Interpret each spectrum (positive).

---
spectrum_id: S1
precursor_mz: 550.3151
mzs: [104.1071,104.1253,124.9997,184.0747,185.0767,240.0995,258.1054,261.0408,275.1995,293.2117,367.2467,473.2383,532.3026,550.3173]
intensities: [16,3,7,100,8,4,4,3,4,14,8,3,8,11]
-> Tentatively the lipid PC 18:1;O2 (C26H50NO10P, [M+H-H2O]+). Estimated probability 0.59. Retention time: 315 s.
Peaks: 104.1071 C5H14NO+ | 124.9997 C2H6O4P+ | 240.0995 C8H19NO5P+ | 293.2117 C18H29O3+ | 367.2467 C21H35O5+ | 532.3026 C26H47NO8P+ (loss of H2O) | 550.3173 C26H49NO9P+ precursor

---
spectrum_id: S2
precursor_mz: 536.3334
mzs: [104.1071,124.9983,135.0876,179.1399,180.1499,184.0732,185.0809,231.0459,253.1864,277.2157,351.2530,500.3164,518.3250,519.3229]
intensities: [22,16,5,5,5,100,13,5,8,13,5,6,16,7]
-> Probably PC 18:1, C26H50NO8P, as [M+H]+. A better scan would help confirm this. Estimated probability 0.82. Retention time: 329 s.
Peaks: 104.1071 C5H14NO+ | 184.0732 C5H15NO4P+ | 185.0809 C9H13O4+ | 277.2157 C18H29O2+ | 351.2530 C21H35O4+ | 500.3164 C26H47NO6P+ (loss of 2 H2O) | 518.3250 C26H49NO7P+ (loss of H2O)

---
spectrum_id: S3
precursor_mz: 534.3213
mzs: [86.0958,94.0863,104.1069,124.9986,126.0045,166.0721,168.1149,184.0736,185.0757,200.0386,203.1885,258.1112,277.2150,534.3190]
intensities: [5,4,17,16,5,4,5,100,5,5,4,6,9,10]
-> Ion C26H49NO8P+, likely [M+H]+ of C26H48NO8P; structure open. Estimated probability 0.74. Retention time: 340 s.
Peaks: 86.0958 C5H12N+ | 104.1069 C5H14NO+ | 124.9986 C2H6O4P+ | 166.0721 C5H12NO5+ | 184.0736 C5H15NO4P+ | 277.2150 C18H29O2+ | 534.3190 C26H49NO8P+ precursor

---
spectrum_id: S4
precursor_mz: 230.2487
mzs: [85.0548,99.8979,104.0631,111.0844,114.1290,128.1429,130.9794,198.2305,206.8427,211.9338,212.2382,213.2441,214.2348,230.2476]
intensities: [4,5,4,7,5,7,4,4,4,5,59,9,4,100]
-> Ion C14H32NO+, likely [M+H]+ of C14H31NO; structure open. Estimated probability 0.75. Retention time: 347 s.
Peaks: 114.1290 C7H16N+ | 128.1429 C8H18N+ | 212.2382 C14H30N+ (loss of H2O) | 230.2476 C14H32NO+ precursor

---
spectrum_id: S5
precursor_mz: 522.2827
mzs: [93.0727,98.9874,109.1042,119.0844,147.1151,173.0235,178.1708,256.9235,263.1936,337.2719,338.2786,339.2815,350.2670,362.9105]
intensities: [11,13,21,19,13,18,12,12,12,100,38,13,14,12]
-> Tentative composition C24H45NO9P+. Estimated probability 0.53. Retention time: 379 s.
Peaks: 119.0844 C9H11+ | 337.2719 C21H37O3+

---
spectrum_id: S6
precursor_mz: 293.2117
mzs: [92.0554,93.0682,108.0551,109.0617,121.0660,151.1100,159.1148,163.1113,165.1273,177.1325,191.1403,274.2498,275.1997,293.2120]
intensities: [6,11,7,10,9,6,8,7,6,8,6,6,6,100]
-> Tentative composition C18H29O3+. Retention time: 386 s.

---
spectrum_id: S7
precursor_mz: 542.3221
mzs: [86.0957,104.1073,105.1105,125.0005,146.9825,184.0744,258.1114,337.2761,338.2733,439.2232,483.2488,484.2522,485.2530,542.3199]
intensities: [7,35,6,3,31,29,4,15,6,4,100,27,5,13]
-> Ion C26H50NNaO7P+, likely [M+Na]+ of C26H50NO7P; structure open. Estimated probability 0.97. Retention time: 390 s.
Peaks: 86.0957 C5H12N+ | 104.1073 C5H14NO+ | 146.9825 C2H5NaO4P+ | 337.2761 C21H37O3+ | 439.2232 C21H37NaO6P+ | 483.2488 C23H41NaO7P+ (loss of C3H9N) | 542.3199 C26H50NNaO7P+ precursor

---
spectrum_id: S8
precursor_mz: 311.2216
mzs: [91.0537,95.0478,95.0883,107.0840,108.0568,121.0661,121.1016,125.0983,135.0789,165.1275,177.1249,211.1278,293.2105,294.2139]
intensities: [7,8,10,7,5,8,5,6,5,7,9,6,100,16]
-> Ion C18H31O4+, likely [M+H]+ of C18H30O4; structure open. Estimated probability 0.82. Retention time: 397 s.
Peaks: 91.0537 C7H7+ | 95.0478 C6H7O+ | 121.0661 C8H9O+ | 121.1016 C9H13+ | 165.1275 C11H17O+ | 293.2105 C18H29O3+ (loss of H2O)

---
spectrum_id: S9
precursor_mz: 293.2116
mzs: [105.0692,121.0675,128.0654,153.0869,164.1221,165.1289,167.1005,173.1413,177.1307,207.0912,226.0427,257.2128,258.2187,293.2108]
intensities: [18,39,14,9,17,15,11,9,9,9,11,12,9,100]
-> Ion formula C18H29O3+; adduct and structure open. A better scan would help confirm this. Retention time: 400 s.

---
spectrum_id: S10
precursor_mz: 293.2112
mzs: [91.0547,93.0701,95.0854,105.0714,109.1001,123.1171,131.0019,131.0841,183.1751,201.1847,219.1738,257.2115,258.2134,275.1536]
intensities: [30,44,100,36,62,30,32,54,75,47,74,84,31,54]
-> Tentative composition C18H29O3+. Estimated probability 0.56. Retention time: 404 s.
Peaks: 91.0547 C7H7+ | 93.0701 C7H9+ | 95.0854 C7H11+ | 105.0714 C8H9+ | 109.1001 C8H13+ | 123.1171 C9H15+ | 183.1751 C12H23O+ | 201.1847 C12H25O2+ (loss of C6H4O) | 219.1738 C15H23O+ (loss of C3H6O2)

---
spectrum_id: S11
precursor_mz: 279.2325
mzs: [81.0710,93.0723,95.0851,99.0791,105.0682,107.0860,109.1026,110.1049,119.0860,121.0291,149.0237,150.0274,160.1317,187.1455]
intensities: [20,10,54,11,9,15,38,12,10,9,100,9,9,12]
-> Ion formula C18H31O2+; adduct and structure open. Estimated probability 0.97. Retention time: 482 s.
Peaks: 81.0710 C6H9+ | 95.0851 C7H11+ | 99.0791 C6H11O+ | 107.0860 C8H11+ | 109.1026 C8H13+ | 119.0860 C9H11+

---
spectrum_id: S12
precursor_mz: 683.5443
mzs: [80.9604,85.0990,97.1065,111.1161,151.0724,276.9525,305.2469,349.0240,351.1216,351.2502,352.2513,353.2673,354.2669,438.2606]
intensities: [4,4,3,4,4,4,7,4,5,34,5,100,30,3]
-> Ion formula C38H76NaO8+; adduct and structure open. A better scan would help confirm this. Estimated probability 0.91. Retention time: 500 s.
Peaks: 351.2502 C19H36NaO4+

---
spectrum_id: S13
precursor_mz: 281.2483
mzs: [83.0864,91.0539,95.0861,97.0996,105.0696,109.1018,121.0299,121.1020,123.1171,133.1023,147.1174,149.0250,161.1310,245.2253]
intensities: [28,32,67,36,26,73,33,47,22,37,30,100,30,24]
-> Ion formula C18H33O2+; adduct and structure open. Estimated probability 0.99. Retention time: 506 s.
Peaks: 83.0864 C6H11+ | 91.0539 C7H7+ | 95.0861 C7H11+ | 105.0696 C8H9+ | 109.1018 C8H13+ | 121.1020 C9H13+ | 123.1171 C9H15+ | 133.1023 C10H13+ | 147.1174 C11H15+ | 245.2253 C18H29+ (loss of 2 H2O)

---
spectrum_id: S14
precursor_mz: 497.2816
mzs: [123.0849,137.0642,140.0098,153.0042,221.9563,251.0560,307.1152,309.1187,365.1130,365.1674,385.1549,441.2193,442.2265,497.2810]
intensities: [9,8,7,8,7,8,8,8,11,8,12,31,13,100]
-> Ion formula C28H43NaO4P+; adduct and structure open. This ion alone may not settle the call. Retention time: 530 s.

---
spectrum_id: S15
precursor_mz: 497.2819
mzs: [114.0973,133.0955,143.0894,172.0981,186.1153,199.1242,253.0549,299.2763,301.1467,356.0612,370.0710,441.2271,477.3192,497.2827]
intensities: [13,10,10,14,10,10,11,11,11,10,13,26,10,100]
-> Ion formula C28H43NaO4P+; adduct and structure open. This ion alone may not settle the call. Retention time: 531 s.

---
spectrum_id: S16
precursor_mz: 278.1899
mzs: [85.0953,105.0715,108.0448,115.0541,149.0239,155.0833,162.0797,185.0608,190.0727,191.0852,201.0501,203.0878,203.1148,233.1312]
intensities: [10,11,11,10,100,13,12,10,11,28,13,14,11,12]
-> Neutral losses: C2H7N to 233.1312. Retention time: 593 s.

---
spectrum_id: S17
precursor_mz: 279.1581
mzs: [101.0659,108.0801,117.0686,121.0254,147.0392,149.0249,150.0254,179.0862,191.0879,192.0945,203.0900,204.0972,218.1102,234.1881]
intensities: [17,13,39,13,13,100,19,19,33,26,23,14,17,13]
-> Formula candidates: C16H23O4+ (score 0.32, explains 44%). Retention time: 604 s.

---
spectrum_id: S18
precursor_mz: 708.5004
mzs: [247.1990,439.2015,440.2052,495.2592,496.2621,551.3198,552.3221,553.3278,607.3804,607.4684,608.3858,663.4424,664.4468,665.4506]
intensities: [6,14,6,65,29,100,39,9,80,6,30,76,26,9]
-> Formula candidates: C47H66NO4+ (score 0.13, explains 90%). Neutral losses: C2H7N to 663.4424. Retention time: 702 s.

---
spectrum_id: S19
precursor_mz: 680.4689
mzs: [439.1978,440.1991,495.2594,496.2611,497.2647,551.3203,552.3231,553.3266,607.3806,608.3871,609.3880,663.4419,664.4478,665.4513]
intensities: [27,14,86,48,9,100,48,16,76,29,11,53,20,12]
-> Formula candidates: C33H66N3O11+ (score 0.10, explains 93%). Neutral losses: NH3 to 663.4419. Retention time: 702 s.

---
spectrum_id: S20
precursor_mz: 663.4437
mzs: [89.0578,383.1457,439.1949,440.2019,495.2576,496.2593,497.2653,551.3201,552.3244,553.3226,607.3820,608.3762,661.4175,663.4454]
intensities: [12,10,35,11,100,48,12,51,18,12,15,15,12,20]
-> Neutral losses: C4H8 to 607.3820. Retention time: 702 s.

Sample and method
Sample origin: Homo sapiens
Acquired on: maXis
Method: RPLC positive mode, maXis impact HD
Material: breast milk
Data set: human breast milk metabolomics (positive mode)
